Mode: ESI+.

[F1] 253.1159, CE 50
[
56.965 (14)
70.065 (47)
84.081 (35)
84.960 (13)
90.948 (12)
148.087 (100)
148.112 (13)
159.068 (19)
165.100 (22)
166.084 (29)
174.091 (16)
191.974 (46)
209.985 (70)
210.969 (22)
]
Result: [M+Na]+ of C10H18N2O4; best candidate, uncertain: N,N'-Diacetyl-lysine, CC(=O)NCCCCC(NC(C)=O)C(=O)O. A better scan would help confirm this. Estimated probability 0.50.
Structure candidates for C10H18N2O4 [M+Na]+, most likely first: 0.50 N,N'-Diacetyl-lysine, CC(=O)NCCCCC(NC(C)=O)C(=O)O | 0.50 other
Peaks: 70.065: C4H8N+ | 84.081: C5H10N+ | 159.068: C10H9NO+• | 165.100: C7H14N2NaO+ (C3H4O3 lost) | 166.084: C7H13NNaO2+ (C3H5NO2 lost)

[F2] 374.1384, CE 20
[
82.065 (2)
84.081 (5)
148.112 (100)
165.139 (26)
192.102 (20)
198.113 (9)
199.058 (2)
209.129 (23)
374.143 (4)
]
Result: Ranked ion formulas (unconfirmed): C15H24N3O6S+ (score 0.77, explains 97%). If right, neutral C15H23N3O6S, [M+H]+. If C15H24N3O6S+: fragment formulas: 209.129 C11H17N2O2+, 198.113 C10H16NO3+, 192.102 C11H14NO2+, 165.139 C10H17N2+, 148.112 C10H14N+, 84.081 C5H10N+.

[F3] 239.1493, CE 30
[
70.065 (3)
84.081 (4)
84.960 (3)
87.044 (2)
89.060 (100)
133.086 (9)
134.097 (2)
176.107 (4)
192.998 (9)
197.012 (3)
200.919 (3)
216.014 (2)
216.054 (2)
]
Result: [M+H]+ of C10H22O6; a weak lead is pentaethylene glycol, OCCOCCOCCOCCOCCO or something close to it. Class: Organooxygen compounds. Estimated probability 0.57.
Structure candidates for C10H22O6 [M+H]+, most likely first: 0.43 pentaethylene glycol, OCCOCCOCCOCCOCCO | 0.57 other
Peaks: 89.060: C4H9O2+ | 133.086: C6H13O3+

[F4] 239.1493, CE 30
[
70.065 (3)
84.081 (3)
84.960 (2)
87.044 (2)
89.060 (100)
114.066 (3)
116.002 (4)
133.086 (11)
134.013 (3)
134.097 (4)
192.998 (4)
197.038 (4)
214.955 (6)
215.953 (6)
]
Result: [M+H]+ of C10H22O6; a weak lead is pentaethylene glycol, OCCOCCOCCOCCOCCO or something close to it. Class: Organooxygen compounds. Estimated probability 0.64.
Structure candidates for C10H22O6 [M+H]+, most likely first: 0.43 pentaethylene glycol, OCCOCCOCCOCCOCCO | 0.57 other
Peaks: 89.060: C4H9O2+ | 133.086: C6H13O3+

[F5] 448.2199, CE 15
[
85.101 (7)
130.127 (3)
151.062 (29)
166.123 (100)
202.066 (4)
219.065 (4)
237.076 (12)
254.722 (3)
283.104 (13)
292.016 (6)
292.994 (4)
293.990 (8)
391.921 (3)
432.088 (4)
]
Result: Ranked ion formulas (unconfirmed): C21H30N5O6+ (score 0.30, explains 65%). Fragments with one fitting formula: 166.123 C10H16NO+, 151.062 C6H7N4O+, 85.101 C6H13+.

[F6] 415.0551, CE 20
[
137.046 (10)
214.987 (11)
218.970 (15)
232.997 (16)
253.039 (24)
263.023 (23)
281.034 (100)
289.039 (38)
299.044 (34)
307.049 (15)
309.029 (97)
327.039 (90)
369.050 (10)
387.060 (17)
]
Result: Losses from the precursor: CO to 387.060, CH2O2 to 369.050. Fragments with one fitting formula: 137.046 C5H5N4O+.

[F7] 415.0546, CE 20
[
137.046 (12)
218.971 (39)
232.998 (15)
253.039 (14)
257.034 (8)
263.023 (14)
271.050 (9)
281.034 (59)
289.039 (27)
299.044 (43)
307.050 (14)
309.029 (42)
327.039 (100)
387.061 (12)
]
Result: Fragments with one fitting formula: 137.046 C5H5N4O+.

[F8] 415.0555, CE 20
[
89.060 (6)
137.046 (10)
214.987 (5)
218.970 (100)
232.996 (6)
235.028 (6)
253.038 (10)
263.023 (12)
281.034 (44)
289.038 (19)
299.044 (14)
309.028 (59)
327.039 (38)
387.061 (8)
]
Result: Ranked ion formulas (unconfirmed): C17H20ClN2O4S2+ (score 0.64, explains 100%). If right, neutral C17H19ClN2O4S2, [M+H]+. If C17H20ClN2O4S2+: fragment formulas: 387.061 C16H20ClN2O3S2+, 327.039 C14H16ClN2OS2+, 309.028 C14H14ClN2S2+, 299.044 C13H16ClN2S2+, 289.038 C14H10ClN2O3+, 281.034 C12H10ClN2O4+, 263.023 C12H8ClN2O3+, 253.038 C11H10ClN2O3+, 235.028 C11H8ClN2O2+, 218.970 C8H8ClOS2+, 214.987 C7H4ClN2O4+, 137.046 C5H13S2+.

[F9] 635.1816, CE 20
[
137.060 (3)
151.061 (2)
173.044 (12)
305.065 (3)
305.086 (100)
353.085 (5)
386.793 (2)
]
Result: Ranked ion formulas (unconfirmed): C31H31N4O9S+ (score 0.09, explains 68%).

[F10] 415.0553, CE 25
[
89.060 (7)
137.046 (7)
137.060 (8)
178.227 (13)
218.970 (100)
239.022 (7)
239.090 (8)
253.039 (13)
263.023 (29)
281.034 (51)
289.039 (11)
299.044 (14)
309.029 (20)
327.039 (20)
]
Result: Fragments with one fitting formula: 137.046 C5H5N4O+, 89.060 C4H9O2+.

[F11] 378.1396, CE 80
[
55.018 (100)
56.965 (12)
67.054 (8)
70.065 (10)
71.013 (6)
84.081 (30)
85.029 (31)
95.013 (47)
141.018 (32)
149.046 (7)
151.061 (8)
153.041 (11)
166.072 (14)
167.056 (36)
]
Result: Tentative composition C15H24NO10+. Estimated probability 0.82.
Peaks: 55.018: C3H3O+ | 67.054: C5H7+ | 70.065: C4H8N+ | 71.013: C3H3O2+ | 84.081: C5H10N+ | 85.029: C4H5O2+ | 95.013: C5H3O2+ | 141.018: C6H5O4+ | 151.061: C5H11O5+ | 166.072: C5H12NO5+

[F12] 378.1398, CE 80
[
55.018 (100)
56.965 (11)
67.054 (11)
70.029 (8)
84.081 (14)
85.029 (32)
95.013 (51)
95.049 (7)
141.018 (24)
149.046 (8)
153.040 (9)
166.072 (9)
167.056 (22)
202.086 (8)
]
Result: Tentative composition C15H24NO10+. Estimated probability 0.82.
Peaks: 55.018: C3H3O+ | 67.054: C5H7+ | 70.029: C3H4NO+ | 84.081: C5H10N+ | 85.029: C4H5O2+ | 95.013: C5H3O2+ | 95.049: C6H7O+ | 141.018: C6H5O4+ | 149.046: C5H9O5+ | 153.040: C4H9O6+ | 166.072: C5H12NO5+ | 202.086: C12H12NO2+

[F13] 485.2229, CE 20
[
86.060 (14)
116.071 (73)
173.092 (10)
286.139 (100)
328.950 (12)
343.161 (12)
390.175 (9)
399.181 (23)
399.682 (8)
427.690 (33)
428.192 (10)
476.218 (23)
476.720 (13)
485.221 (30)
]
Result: Fragments with one fitting formula: 173.092 C7H13N2O3+, 116.071 C5H10NO2+, 86.060 C4H8NO+.

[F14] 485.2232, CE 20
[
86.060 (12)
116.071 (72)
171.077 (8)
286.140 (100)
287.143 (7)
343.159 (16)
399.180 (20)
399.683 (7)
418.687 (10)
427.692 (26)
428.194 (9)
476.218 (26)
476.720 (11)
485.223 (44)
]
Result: Fragments with one fitting formula: 171.077 C7H11N2O3+, 116.071 C5H10NO2+, 86.060 C4H8NO+.

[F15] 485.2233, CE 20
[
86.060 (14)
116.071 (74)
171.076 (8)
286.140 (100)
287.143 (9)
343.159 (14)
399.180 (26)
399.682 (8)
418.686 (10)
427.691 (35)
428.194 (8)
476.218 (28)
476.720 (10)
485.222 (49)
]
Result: Fragments with one fitting formula: 171.076 C7H11N2O3+, 116.071 C5H10NO2+, 86.060 C4H8NO+.

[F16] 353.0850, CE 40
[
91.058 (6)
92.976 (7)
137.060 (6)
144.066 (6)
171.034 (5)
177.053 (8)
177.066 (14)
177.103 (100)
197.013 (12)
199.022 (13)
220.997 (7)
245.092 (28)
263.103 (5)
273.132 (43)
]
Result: Tentative composition C14H18NaO9+. Another ion of the same compound would help confirm this. Some main peaks are unassigned, so the spectrum may be mixed.

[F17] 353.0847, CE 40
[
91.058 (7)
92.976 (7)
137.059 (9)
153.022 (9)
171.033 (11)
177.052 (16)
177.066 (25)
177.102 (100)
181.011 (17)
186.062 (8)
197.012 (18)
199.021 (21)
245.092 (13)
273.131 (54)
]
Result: Tentative composition C14H18NaO9+. Another ion of the same compound would help confirm this. Some main peaks are unassigned, so the spectrum may be mixed.

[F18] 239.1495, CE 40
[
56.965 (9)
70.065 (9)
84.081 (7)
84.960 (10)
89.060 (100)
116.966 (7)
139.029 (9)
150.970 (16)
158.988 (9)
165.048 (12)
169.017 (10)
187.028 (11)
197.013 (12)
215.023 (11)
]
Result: Ion C10H23O6+, likely [M+H]+ of C10H22O6; structure open. A better scan would help confirm this. Estimated probability 0.88.
Structure candidates for C10H22O6 [M+H]+, most likely first: 0.35 pentaethylene glycol, OCCOCCOCCOCCOCCO | 0.65 other
Peaks: 89.060: C4H9O2+

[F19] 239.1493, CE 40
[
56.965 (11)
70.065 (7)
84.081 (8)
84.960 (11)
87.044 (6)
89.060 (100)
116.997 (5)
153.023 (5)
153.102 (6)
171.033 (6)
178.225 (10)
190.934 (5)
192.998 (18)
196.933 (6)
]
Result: [M+H]+ of C10H22O6; a weak lead is pentaethylene glycol, OCCOCCOCCOCCOCCO or something close to it. Estimated probability 0.65.
Structure candidates for C10H22O6 [M+H]+, most likely first: 0.43 pentaethylene glycol, OCCOCCOCCOCCOCCO | 0.57 other
Peaks: 87.044: C4H7O2+ | 89.060: C4H9O2+

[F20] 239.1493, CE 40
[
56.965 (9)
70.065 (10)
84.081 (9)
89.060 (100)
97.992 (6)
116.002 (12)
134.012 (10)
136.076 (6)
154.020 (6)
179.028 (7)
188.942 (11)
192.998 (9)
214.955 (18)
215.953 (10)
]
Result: Fragments with one fitting formula: 136.076 C8H10NO+, 89.060 C4H9O2+, 84.081 C5H10N+, 70.065 C4H8N+. Commonly read as 89.060 (polyethylene glycol unit), though other structures fit.

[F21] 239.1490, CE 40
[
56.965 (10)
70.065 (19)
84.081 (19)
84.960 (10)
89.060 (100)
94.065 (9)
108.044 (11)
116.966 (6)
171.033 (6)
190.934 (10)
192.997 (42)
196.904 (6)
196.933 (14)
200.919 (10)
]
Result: Fragments with one fitting formula: 108.044 C6H6NO+, 94.065 C6H8N+, 89.060 C4H9O2+, 84.081 C5H10N+, 70.065 C4H8N+. Commonly read as 89.060 (polyethylene glycol unit), 84.081 (lysine or pipecolate immonium), 70.065 (proline immonium), though other structures fit.

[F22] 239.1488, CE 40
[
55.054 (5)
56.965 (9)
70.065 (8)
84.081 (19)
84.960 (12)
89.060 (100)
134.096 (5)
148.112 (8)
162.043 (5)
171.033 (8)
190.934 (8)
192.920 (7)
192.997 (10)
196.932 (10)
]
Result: Fragments with one fitting formula: 89.060 C4H9O2+, 84.081 C5H10N+, 70.065 C4H8N+. Commonly read as 89.060 (polyethylene glycol unit), 84.081 (lysine or pipecolate immonium), though other structures fit.

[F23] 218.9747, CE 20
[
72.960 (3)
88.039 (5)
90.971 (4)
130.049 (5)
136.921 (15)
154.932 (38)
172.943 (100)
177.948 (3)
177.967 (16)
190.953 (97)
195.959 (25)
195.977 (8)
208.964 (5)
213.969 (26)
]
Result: Likely inorganic or metal-containing ion. Estimated probability 0.80.

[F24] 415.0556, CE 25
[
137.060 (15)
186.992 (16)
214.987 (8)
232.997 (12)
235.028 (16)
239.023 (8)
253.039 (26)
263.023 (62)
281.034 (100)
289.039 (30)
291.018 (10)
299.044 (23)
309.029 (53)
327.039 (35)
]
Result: Fragments with one fitting formula: 137.060 C8H9O2+.

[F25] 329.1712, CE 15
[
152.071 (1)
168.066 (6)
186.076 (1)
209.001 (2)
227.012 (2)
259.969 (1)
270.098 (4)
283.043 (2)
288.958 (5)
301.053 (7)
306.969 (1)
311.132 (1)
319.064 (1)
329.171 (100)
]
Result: Losses from the precursor: C3H9N to 270.098. Fragments with one fitting formula: 168.066 C8H10NO3+, 152.071 C8H10NO2+.

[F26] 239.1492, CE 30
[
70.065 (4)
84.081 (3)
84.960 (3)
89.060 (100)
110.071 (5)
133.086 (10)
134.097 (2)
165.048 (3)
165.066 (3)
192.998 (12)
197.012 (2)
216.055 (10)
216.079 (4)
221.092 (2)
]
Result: [M+H]+ of C10H22O6; a weak lead is pentaethylene glycol, OCCOCCOCCOCCOCCO or something close to it. Class: Organooxygen compounds. Estimated probability 0.57.
Structure candidates for C10H22O6 [M+H]+, most likely first: 0.45 pentaethylene glycol, OCCOCCOCCOCCOCCO | 0.55 other
Peaks: 89.060: C4H9O2+ | 133.086: C6H13O3+

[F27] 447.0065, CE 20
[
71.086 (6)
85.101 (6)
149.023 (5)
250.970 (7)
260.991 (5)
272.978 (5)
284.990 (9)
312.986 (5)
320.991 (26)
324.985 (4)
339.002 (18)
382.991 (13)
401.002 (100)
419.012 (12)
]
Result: Losses from the precursor: CO to 419.012, CH2O2 to 401.002, CH2O2 + H2O to 382.991. Fragments with one fitting formula: 85.101 C6H13+, 71.086 C5H11+.

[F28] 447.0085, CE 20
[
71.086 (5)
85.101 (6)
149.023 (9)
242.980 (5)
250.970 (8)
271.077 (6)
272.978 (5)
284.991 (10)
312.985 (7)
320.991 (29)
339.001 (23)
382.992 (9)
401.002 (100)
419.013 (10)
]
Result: Ranked ion formulas (unconfirmed): C16H16ClN2O7S2+ (score 0.51, explains 92%); C11H14N4NaO10P2+ (score 0.24, explains 96%). If right, neutral C16H15ClN2O7S2, [M+H]+. If C16H16ClN2O7S2+: peaks explained: 419.013 C15H16ClN2O6S2+, 401.002 C15H14ClN2O5S2+, 382.992 C15H12ClN2O4S2+, 339.001 C13H8ClN2O7+, 312.985 C11H6ClN2O7+, 284.991 C10H6ClN2O6+, 250.970 C6H4ClN2O7+, 242.980 C8H4ClN2O5+, 149.023 C8H5O3+, 71.086 C5H11+. Losses from the precursor: CH2O2 to 401.002.

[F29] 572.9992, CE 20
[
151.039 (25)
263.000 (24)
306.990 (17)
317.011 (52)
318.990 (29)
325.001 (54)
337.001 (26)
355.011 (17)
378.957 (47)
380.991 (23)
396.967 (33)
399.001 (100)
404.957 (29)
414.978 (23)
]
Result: Losses from the precursor: C6H8O6 to 396.967.

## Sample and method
Species named by the depositors: Homo sapiens
Title: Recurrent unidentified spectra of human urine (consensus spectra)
